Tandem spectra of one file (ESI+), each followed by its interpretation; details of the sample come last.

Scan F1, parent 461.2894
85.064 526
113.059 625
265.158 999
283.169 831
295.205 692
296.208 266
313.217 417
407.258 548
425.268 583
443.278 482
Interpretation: Composition C27H41O6+; not identified further. This scan alone may not settle the call. Eluted at 238 s.

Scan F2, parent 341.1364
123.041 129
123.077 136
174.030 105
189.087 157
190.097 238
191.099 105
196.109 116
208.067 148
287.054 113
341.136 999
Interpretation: Formula: undetermined. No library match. Eluted at 238 s.

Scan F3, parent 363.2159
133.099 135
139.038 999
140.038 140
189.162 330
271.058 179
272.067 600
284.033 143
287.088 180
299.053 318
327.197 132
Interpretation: Peaks explained: 189.162 C14H21+, 139.038 C7H7O3+, 133.099 C10H13+. Likely formula C21H30O5 ([M+H]+, ion C21H31O5+). Some main peaks are unassigned, so the spectrum may be mixed. Eluted at 243 s.

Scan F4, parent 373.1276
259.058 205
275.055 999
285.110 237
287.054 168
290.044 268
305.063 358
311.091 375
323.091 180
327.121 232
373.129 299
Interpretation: Neutral losses: CH2O2 to 327.121, C5H8 to 305.063. Main product ions: 305.063 C15H13O7+, 285.110 C17H17O4+. Tentative composition C20H21O7+. Eluted at 254 s.

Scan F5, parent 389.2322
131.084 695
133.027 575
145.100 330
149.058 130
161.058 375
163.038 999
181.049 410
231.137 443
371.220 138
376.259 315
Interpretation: Main product ions: 163.038 C9H7O3+, 161.058 C10H9O2+, 133.027 C8H5O2+, 131.084 C10H11+. Likely formula C23H32O5 ([M+H]+, ion C23H33O5+). (p = 0.82). Eluted at 265 s.

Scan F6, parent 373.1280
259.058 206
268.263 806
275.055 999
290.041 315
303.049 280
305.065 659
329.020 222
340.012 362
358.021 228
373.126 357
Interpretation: Tentative composition C20H21O7+. Eluted at 270 s.

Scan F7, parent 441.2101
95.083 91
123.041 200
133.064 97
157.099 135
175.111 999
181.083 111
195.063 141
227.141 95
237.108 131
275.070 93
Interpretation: Formula: undetermined. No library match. Eluted at 271 s.

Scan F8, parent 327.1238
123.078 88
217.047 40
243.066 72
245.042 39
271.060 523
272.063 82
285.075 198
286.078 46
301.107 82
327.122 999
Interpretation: Neutral losses: C3H6 to 285.075, C4H8 to 271.060. Candidate ion formulas, none certain: C20H15N4O+, score 0.37. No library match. Eluted at 294 s.

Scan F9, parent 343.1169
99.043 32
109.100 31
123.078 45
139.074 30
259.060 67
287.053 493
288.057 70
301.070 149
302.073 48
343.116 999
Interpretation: Neutral losses: C4H8 to 287.053. Fragments with one fitting formula: 109.100 C8H13+. Formula: undetermined. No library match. Eluted at 299 s.

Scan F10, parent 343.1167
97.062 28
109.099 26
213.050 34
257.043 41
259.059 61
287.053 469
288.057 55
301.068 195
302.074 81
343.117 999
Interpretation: Neutral losses: C3H6 to 301.068, C4H8 to 287.053. Formula: undetermined. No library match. Eluted at 300 s.

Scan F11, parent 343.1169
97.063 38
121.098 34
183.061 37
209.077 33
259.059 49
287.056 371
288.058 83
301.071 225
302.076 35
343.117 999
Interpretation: Formula: undetermined. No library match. Eluted at 308 s.

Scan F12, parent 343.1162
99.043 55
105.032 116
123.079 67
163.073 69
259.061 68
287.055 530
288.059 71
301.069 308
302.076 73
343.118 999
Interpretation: Fragments with one fitting formula: 99.043 C5H7O2+. Formula: undetermined. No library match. Eluted at 310 s.

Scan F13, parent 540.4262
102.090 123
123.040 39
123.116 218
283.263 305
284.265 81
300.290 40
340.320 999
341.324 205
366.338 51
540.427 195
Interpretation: Tentative composition C31H58NO6+. This scan alone may not settle the call. Eluted at 319 s.

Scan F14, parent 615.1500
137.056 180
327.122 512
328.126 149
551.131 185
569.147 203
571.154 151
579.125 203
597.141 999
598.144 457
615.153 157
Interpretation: Neutral losses: 2 H2O to 579.125, CO2 to 571.154, CH2O2 + H2O to 551.131. Formula: undetermined. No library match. Eluted at 321 s.

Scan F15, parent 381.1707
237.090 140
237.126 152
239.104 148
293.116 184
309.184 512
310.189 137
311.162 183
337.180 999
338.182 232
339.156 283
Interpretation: Probably not a sample metabolite as such: calcium adduct ion, CaC16H34O5Cl+. (p = 0.66). Eluted at 322 s.

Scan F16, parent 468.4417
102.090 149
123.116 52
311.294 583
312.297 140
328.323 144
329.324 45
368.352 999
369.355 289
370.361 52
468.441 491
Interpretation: Tentative composition C29H58NO3+. This scan alone may not settle the call. Eluted at 331 s.

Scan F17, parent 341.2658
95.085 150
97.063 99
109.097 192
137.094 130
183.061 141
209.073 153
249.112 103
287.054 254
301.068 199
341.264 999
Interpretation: Fragments with one fitting formula: 95.085 C7H11+. Formula: undetermined. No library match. Eluted at 338 s.

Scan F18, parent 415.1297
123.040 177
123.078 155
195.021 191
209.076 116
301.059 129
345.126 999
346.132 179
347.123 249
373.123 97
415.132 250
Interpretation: Tentative composition C23H24ClO5+. This scan alone may not settle the call. Eluted at 341 s.

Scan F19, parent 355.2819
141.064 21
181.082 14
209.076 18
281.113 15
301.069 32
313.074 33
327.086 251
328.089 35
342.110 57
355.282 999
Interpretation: Tentative composition C21H39O4+. This scan alone may not settle the call. Eluted at 349 s.

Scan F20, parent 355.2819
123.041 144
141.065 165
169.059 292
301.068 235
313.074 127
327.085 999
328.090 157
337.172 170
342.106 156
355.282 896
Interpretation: Tentative composition C21H39O4+. This scan alone may not settle the call. Some main peaks are unassigned, so the spectrum may be mixed. Eluted at 351 s.

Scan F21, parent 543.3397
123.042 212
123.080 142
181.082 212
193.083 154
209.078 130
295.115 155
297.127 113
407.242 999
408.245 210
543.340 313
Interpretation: Fragments with one fitting formula: 123.080 C8H11O+. Formula: undetermined. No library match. Eluted at 354 s.

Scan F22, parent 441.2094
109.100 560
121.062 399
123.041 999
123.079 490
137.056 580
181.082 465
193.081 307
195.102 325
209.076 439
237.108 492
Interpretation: Tentative composition C22H33O9+. This scan alone may not settle the call. Some main peaks are unassigned, so the spectrum may be mixed. Eluted at 359 s.

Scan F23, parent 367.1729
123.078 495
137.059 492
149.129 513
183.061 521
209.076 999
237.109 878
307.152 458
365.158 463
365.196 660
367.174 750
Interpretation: Tentative composition C19H27O7+. This scan alone may not settle the call. Eluted at 367 s.

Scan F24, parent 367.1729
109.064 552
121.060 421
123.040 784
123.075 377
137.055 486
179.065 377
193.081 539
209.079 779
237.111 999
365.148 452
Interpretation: Tentative composition C19H27O7+. This scan alone may not settle the call. Some main peaks are unassigned, so the spectrum may be mixed. Eluted at 368 s.

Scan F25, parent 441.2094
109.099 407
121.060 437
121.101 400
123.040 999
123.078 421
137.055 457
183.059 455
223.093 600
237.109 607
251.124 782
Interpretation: Likely formula C20H34O9 ([M+Na]+, ion C20H34NaO9+). This scan alone may not settle the call. (p = 0.81). Eluted at 368 s.

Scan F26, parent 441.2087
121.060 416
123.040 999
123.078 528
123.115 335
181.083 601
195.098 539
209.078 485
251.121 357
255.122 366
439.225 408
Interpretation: Likely formula C20H34O9 ([M+Na]+, ion C20H34NaO9+). This scan alone may not settle the call. (p = 0.81). Eluted at 372 s.

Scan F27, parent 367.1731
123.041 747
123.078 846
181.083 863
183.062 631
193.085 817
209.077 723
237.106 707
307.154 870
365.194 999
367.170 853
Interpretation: Tentative composition C19H27O7+. This scan alone may not settle the call. Some main peaks are unassigned, so the spectrum may be mixed. Eluted at 374 s.

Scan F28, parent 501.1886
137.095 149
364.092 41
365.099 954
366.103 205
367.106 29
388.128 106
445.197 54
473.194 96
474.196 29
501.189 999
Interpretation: Candidate ion formulas, none certain: C28H30NaO7+, score 0.10. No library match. Eluted at 381 s.

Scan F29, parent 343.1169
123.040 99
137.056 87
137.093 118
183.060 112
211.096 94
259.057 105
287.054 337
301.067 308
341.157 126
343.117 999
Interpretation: Neutral losses: C3H6 to 301.067. Formula: undetermined. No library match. Eluted at 383 s.

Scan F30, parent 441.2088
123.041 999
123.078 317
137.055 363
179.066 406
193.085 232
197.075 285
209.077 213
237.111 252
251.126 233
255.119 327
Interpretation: Likely formula C20H34O9 ([M+Na]+, ion C20H34NaO9+). This scan alone may not settle the call. (p = 0.81). Eluted at 387 s.

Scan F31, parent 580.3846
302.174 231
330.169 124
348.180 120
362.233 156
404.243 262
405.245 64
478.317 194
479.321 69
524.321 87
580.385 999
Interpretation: Formula: undetermined. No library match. Eluted at 391 s.

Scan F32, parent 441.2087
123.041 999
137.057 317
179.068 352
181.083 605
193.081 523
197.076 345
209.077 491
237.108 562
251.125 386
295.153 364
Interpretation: Likely formula C20H34O9 ([M+Na]+, ion C20H34NaO9+). This scan alone may not settle the call. (p = 0.81). Eluted at 393 s.

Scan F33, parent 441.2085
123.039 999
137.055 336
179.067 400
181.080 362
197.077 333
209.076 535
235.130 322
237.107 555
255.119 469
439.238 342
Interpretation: Likely formula C20H34O9 ([M+Na]+, ion C20H34NaO9+). This scan alone may not settle the call. (p = 0.81). Eluted at 394 s.

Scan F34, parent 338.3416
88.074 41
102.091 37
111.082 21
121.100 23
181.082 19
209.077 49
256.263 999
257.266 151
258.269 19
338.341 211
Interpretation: Composition C22H44NO+; not identified further. This scan alone may not settle the call. Eluted at 402 s.

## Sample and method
Organism: Liua muriformis
Instrument: impact HD
Preparation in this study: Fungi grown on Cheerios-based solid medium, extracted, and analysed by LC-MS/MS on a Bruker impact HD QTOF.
Medium: Cheerios-based medium
Material: fungal culture extract
Dataset: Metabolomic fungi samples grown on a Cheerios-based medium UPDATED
